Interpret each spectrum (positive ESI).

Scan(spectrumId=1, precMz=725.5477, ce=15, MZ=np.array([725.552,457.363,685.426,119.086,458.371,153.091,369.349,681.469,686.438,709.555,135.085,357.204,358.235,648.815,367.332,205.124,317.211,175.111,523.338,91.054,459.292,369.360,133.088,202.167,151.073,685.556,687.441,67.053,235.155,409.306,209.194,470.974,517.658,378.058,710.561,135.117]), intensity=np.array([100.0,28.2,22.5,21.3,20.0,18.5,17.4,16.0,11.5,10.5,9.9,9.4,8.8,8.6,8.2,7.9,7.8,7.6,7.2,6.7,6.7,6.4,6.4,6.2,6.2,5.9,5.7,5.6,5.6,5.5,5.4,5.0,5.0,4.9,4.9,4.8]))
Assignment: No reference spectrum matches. Formula: undetermined. The spectrum may be mixed. Retention time: 761 s.

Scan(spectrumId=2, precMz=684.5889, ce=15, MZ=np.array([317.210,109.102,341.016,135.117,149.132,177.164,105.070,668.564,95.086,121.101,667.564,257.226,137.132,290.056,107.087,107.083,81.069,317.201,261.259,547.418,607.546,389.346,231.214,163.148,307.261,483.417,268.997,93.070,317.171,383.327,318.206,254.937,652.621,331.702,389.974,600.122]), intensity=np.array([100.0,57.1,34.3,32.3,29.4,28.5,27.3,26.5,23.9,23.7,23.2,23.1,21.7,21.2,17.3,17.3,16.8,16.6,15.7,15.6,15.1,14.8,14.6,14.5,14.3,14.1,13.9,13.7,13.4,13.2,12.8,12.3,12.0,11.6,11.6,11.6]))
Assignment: Tentative composition C44H78NO4+. Retention time: 778 s.
Assigned peaks: 668.564 C43H74NO4+ | 667.564 C44H75O4+ | 607.546 C42H71O2+ | 483.417 C33H55O2+ | 318.206 C19H28NO3+ | 317.210 C20H29O3+ | 317.201 C19H27NO3+• | 261.259 C19H33+ | 257.226 C19H29+ | 177.164 C13H21+ | 163.148 C12H19+ | 149.132 C11H17+ | 137.132 C10H17+ | 135.117 C10H15+ | 121.101 C9H13+ | 109.102 C8H13+ | 105.070 C8H9+ | 95.086 C7H11+ | 93.070 C7H9+ | 81.069 C6H9+

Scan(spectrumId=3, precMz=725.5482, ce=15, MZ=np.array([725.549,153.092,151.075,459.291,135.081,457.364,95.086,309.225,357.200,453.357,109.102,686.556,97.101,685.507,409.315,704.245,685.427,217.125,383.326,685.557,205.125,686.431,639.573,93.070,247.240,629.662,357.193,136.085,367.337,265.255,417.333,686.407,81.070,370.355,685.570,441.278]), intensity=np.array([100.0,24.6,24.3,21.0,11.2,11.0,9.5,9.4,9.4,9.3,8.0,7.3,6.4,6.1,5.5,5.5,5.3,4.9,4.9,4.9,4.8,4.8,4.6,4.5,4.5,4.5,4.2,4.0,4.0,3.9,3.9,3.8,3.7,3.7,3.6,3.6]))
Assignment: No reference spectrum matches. Formula: undetermined. The spectrum may be mixed. Retention time: 779 s.

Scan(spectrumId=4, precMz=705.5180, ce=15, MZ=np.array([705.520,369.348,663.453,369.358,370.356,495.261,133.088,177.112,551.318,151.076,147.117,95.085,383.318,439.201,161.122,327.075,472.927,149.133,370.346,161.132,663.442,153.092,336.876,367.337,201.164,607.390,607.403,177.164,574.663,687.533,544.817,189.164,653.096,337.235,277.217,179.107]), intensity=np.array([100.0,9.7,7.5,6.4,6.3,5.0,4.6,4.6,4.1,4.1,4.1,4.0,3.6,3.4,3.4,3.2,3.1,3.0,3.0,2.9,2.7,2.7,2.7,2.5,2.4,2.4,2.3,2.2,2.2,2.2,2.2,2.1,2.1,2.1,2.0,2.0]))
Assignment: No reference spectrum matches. Formula: undetermined. The spectrum may be mixed. Retention time: 768 s.

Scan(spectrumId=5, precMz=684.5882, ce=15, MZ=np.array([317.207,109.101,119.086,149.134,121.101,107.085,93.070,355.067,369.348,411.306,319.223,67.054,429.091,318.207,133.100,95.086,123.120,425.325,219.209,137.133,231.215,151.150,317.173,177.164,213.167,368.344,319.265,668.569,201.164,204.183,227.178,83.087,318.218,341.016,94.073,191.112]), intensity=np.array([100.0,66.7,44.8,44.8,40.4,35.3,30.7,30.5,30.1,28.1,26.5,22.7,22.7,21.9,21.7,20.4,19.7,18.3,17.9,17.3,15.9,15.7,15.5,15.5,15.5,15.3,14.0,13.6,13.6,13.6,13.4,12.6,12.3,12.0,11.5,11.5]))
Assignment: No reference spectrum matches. Formula: undetermined. The spectrum may be mixed. Retention time: 762 s.

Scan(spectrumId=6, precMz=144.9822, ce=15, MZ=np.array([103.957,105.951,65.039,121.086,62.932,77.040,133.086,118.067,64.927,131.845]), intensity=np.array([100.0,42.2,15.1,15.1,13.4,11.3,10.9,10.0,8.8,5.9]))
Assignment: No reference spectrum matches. Formula: undetermined. Retention time: 755 s.

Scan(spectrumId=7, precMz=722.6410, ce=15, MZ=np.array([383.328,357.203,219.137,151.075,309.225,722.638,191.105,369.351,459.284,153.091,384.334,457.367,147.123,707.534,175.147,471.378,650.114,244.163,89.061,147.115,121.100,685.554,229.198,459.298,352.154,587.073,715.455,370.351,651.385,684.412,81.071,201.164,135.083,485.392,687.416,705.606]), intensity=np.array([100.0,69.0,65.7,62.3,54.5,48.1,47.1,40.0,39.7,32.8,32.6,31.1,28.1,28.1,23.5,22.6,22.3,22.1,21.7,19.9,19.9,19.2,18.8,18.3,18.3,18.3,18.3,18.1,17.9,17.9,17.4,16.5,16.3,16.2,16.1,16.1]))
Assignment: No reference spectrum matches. Formula: undetermined. The spectrum may be mixed. Retention time: 780 s.

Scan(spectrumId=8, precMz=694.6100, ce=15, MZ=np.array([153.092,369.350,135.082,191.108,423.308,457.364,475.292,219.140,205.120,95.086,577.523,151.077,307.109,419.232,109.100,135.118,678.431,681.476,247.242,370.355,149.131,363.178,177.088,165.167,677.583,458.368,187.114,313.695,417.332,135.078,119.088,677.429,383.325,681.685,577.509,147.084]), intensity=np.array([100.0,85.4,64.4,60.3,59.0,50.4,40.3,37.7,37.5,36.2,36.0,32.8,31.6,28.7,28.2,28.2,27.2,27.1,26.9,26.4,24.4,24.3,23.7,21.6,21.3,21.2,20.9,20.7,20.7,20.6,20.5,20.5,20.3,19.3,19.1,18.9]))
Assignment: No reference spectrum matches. Formula candidates: C41H80N3O5+ (score 0.10, explains 83%). The spectrum may be mixed. Retention time: 759 s.

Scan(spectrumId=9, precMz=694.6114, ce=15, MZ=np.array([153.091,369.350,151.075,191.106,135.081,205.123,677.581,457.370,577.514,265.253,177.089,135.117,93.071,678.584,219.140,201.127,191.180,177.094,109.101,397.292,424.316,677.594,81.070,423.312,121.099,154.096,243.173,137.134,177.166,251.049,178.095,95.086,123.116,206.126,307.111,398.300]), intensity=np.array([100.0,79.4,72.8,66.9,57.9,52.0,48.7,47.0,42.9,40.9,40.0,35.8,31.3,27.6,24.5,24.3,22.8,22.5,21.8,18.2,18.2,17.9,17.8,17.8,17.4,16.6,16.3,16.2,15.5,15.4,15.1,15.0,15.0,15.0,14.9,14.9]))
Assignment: Composition C46H80NO3+; not identified further. A better scan would help confirm this. Retention time: 766 s.
Assigned peaks: 678.584 C45H76NO3+ | 457.370 C30H49O3+ | 423.312 C28H41NO2+• | 369.350 C27H45+ | 265.253 C18H33O+ | 243.173 C17H23O+ | 219.140 C14H19O2+ | 205.123 C13H17O2+ | 201.127 C14H17O+ | 191.180 C14H23+ | 191.106 C12H15O2+ | 153.091 C9H13O2+ | 151.075 C9H11O2+ | 137.134 C10H17+ | 135.117 C10H15+ | 135.081 C9H11O+ | 123.116 C9H15+ | 109.101 C8H13+ | 95.086 C7H11+ | 93.071 C7H9+ | 81.070 C6H9+

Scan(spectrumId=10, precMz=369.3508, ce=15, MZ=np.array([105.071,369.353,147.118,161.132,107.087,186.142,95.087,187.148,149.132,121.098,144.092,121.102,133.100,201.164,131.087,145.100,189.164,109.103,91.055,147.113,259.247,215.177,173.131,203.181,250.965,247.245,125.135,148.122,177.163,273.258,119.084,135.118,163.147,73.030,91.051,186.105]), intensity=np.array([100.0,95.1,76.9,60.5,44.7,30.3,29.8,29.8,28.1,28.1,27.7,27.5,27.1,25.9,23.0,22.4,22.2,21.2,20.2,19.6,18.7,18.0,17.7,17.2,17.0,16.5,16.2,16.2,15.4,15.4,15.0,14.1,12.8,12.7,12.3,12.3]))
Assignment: Tentative composition C27H45+. A better scan would help confirm this. Retention time: 775 s.

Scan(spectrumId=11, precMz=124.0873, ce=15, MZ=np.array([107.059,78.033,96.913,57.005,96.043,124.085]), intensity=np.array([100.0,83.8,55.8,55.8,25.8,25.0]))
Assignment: Tentative composition C6H10N3+. Retention time: 753 s.
Assigned peaks: 107.059 C6H7N2+ | 78.033 C5H4N+
Structure candidates for C6H9N3 [M+H]+, most likely first: benzene-1,3,5-triamine, Nc1cc(N)cc(N)c1: 30% | not listed: 70%

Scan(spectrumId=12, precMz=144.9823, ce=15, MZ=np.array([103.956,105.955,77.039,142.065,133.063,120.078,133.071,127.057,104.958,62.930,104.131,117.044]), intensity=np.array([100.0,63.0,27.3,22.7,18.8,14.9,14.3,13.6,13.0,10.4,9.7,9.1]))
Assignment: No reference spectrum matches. Formula: undetermined. Retention time: 746 s.

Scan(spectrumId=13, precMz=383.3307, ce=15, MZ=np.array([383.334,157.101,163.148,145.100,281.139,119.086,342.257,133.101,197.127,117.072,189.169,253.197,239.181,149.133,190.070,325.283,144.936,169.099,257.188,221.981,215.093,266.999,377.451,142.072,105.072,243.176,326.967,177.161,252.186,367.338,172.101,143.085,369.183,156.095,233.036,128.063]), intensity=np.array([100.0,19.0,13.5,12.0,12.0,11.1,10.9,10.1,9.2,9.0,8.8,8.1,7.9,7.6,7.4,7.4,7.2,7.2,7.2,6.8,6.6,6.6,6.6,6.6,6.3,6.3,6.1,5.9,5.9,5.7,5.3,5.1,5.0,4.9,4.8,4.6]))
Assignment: Tentative composition C27H43O+. Retention time: 760 s.

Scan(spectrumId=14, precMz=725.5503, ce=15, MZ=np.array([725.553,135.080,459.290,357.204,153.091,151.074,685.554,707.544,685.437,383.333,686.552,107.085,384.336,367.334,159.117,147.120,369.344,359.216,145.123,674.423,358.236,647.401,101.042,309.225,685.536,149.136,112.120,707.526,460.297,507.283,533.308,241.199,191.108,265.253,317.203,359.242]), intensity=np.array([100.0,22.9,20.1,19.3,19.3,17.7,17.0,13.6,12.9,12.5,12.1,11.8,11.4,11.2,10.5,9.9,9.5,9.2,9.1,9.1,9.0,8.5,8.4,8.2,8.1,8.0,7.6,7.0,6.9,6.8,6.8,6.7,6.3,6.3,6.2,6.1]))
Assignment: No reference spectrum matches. Formula: undetermined. Neutral losses: H2O to 707.544. The spectrum may be mixed. Retention time: 771 s.

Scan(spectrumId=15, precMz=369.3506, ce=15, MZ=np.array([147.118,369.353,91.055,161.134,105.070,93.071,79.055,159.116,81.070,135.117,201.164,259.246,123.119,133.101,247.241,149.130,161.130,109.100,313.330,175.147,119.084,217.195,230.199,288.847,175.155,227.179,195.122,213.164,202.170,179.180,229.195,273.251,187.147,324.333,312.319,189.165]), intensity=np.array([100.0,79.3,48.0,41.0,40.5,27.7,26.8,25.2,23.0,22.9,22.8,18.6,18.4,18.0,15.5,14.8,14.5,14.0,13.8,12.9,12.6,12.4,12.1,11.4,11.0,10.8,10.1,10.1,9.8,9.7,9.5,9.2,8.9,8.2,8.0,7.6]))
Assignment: Tentative composition C27H45+. Retention time: 758 s.
Assigned peaks: 369.353 C27H45+ precursor | 247.241 C18H31+ | 229.195 C17H25+ | 227.179 C17H23+ | 217.195 C16H25+ | 213.164 C16H21+ | 201.164 C15H21+ | 189.165 C14H21+ | 179.180 C13H23+ | 147.118 C11H15+ | 135.117 C10H15+ | 133.101 C10H13+ | 109.100 C8H13+ | 105.070 C8H9+ | 93.071 C7H9+ | 91.055 C7H7+ | 81.070 C6H9+ | 79.055 C6H7+

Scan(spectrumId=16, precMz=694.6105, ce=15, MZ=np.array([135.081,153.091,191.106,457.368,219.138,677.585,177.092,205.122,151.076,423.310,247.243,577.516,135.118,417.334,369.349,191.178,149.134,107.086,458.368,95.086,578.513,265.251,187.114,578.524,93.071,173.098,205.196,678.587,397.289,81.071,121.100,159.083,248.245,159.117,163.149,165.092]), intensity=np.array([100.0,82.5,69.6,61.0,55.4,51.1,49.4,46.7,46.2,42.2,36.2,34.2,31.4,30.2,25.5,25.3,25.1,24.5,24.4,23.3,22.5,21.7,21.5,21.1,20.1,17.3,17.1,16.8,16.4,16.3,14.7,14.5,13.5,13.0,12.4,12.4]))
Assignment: C46H80NO3+; most likely C46H76O3 as [M+NH4]+. No structure assigned. Likely class: Prenol lipids. Retention time: 774 s.
Assigned peaks: 677.585 C46H77O3+ | 457.368 C30H49O3+ | 265.251 C18H33O+ | 247.243 C18H31+ | 219.138 C14H19O2+ | 205.196 C15H25+ | 205.122 C13H17O2+ | 191.106 C12H15O2+ | 177.092 C11H13O2+ | 173.098 C12H13O+ | 165.092 C10H13O2+ | 163.149 C12H19+ | 159.117 C12H15+ | 153.091 C9H13O2+ | 151.076 C9H11O2+ | 149.134 C11H17+ | 135.118 C10H15+ | 135.081 C9H11O+ | 107.086 C8H11+ | 95.086 C7H11+ | 93.071 C7H9+ | 81.071 C6H9+
Structure candidates for C46H76O3 [M+NH4]+, most likely first: CCCCCCCCCCCCCCCCCC(=O)Oc1cc2c(c(C)c1C)OC(C)(CCC=C(C)CCC=C(C)CCC=C(C)C)CC2 (in silico): 11% | not listed: 89%

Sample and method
Instrument: Waters SYNAPT G2-S
